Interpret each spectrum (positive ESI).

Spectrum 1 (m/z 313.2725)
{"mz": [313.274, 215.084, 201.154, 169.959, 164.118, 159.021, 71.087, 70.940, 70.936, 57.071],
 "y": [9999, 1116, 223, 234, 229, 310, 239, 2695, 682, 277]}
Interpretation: Composition C19H37O3+; not identified further. May be an in-source fragment. Observed at 19.7 min.

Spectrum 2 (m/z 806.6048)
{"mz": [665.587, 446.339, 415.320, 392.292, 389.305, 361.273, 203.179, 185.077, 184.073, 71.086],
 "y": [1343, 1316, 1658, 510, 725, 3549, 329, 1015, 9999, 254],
 "ion": ["C45H77O3+", "C24H49NO4P+", "C27H43O3+", "C20H43NO4P+", "C25H41O3+", "C23H37O3+", "", "", "", ""]}
Interpretation: Tentative composition C47H85NO7P+. Observed at 19.7 min.

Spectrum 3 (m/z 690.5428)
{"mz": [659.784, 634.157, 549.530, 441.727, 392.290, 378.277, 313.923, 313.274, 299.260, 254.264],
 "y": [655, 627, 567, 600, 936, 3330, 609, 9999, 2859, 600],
 "ion": ["", "", "", "", "", "C19H41NO4P+", "", "C19H37O3+", "C21H33N+•", ""]}
Interpretation: C38H77NO7P+; most likely C38H76NO7P as [M+H]+. No structure assigned. Observed at 19.3 min.

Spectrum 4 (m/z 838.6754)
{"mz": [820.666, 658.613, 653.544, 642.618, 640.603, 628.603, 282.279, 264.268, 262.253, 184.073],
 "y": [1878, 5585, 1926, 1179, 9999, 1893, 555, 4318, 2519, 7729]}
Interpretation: Neutral losses: H2O to 820.666, C6H12O6 to 658.613. No formula scored well. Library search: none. Observed at 19.6 min.

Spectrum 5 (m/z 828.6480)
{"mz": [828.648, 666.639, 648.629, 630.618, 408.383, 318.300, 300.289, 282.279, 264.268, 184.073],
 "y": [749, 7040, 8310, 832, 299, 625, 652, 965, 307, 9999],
 "ion": ["C47H91NO8P+ (precursor)", "C42H84NO4+", "C42H82NO3+", "C42H80NO2+", "", "C18H40NO3+", "C18H38NO2+", "C18H36NO+", "", ""]}
Interpretation: Composition C47H91NO8P+; not identified further. Class: Glycerophospholipids. A better scan would help confirm this. Observed at 19.6 min.

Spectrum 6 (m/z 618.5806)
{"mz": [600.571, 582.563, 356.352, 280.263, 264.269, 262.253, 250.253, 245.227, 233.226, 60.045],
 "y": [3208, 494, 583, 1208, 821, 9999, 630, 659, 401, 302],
 "ion": ["C40H74NO2+", "C40H72NO+", "C22H46NO2+", "C18H34NO+", "C18H34N+", "C18H32N+", "C17H32N+", "C18H29+", "C17H29+", ""]}
Interpretation: Tentatively the lipid Cer 40:3;O2 (C40H75NO3, [M+H]+). Observed at 19.4 min.

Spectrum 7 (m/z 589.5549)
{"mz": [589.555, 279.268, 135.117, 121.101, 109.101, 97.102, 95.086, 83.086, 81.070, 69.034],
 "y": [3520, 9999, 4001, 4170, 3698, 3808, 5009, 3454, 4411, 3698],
 "ion": ["C39H73O3+ (precursor)", "C19H35O+", "C10H15+", "C9H13+", "C8H13+", "C7H13+", "C7H11+", "C6H11+", "C6H9+", "C4H5O+"]}
Interpretation: Tentative composition C39H73O3+. A better scan would help confirm this. Observed at 19.6 min.

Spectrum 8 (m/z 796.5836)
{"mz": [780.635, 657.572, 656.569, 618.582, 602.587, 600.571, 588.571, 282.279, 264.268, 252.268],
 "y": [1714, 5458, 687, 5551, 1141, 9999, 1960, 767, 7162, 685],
 "ion": ["", "", "", "C40H76NO3+", "C40H76NO2+", "C40H74NO2+", "C39H74NO2+", "C18H36NO+", "C18H34N+", "C17H34N+"]}
Interpretation: Tentative composition C45H83NO8P+. A better scan would help confirm this. Observed at 19.1 min.

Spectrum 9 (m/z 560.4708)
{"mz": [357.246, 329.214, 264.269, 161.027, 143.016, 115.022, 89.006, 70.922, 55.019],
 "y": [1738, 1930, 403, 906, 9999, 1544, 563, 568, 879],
 "ion": ["", "", "C18H34N+", "C6H9O3S+", "C6H7O2S+", "C5H7OS+", "C3H5OS+", "", "C3H3O+"]}
Interpretation: Tentatively dodecyl 3-(3-oxo-3-tetradecoxypropyl)sulfanylpropanoate, CCCCCCCCCCCCCCOC(=O)CCSCCC(=O)OCCCCCCCCCCCC or a related isomer (C32H62O4S, [M+NH4]+). Observed at 19.5 min.
Ranked candidates for C32H62O4S [M+NH4]+: dodecyl 3-(3-oxo-3-tetradecoxypropyl)sulfanylpropanoate, CCCCCCCCCCCCCCOC(=O)CCSCCC(=O)OCCCCCCCCCCCC 0.66; other 0.34

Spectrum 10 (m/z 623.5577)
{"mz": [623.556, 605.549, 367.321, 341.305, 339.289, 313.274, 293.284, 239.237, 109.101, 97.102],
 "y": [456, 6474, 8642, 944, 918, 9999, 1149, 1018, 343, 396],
 "ion": ["C39H75O5+ (precursor)", "C39H73O4+", "C23H43O3+", "C21H41O3+", "C21H39O3+", "C19H37O3+", "C20H37O+", "C16H31O+", "", ""]}
Interpretation: Tentative composition C39H75O5+. Observed at 19.5 min.

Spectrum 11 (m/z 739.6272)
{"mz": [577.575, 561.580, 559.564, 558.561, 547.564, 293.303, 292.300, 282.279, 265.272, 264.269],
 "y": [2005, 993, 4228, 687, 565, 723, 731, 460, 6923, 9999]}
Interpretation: Composition C44H84NO7+; not identified further. The selected precursor is its M+1 isotope peak. Observed at 19.3 min.

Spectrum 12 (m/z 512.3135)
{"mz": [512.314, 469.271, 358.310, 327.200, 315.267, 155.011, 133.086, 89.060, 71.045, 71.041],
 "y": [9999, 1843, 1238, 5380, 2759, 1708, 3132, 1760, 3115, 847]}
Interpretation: Low-mass fragments fit 133.086 C6H13O3+, 89.060 C4H9O2+. Commonly read as 133.086 (polyethylene glycol unit), 89.060 (polyethylene glycol unit), though other structures fit. No formula scored well. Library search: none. Observed at 19.5 min.

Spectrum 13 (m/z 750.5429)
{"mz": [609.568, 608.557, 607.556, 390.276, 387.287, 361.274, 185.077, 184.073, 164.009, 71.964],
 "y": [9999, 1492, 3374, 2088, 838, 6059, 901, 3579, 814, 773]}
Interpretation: Tentative composition C43H77NO7P+. Observed at 19.4 min.

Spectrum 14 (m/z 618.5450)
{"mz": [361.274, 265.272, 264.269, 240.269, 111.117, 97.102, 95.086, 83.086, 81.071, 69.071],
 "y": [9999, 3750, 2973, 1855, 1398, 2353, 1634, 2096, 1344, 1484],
 "ion": ["C23H37O3+", "", "C18H34N+", "C16H34N+", "C8H15+", "C7H13+", "C7H11+", "C6H11+", "C6H9+", "C5H9+"]}
Interpretation: Tentative composition C39H72NO4+. Observed at 19.7 min.

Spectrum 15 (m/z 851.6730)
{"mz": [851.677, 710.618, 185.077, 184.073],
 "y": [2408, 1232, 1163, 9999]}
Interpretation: Tentatively the lipid PC O-42:5 (C50H92NO7P, [M+H]+). The selected precursor is its M+1 isotope peak. Observed at 19.7 min.

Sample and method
Source: Mus musculus
Instrument: Q Exactive
Preparation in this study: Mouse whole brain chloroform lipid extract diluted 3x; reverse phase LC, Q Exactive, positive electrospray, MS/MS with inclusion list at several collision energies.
Material: whole brain
Genotype: wild type
Extract: chloroform lipid extract, 3x diluted
Dataset: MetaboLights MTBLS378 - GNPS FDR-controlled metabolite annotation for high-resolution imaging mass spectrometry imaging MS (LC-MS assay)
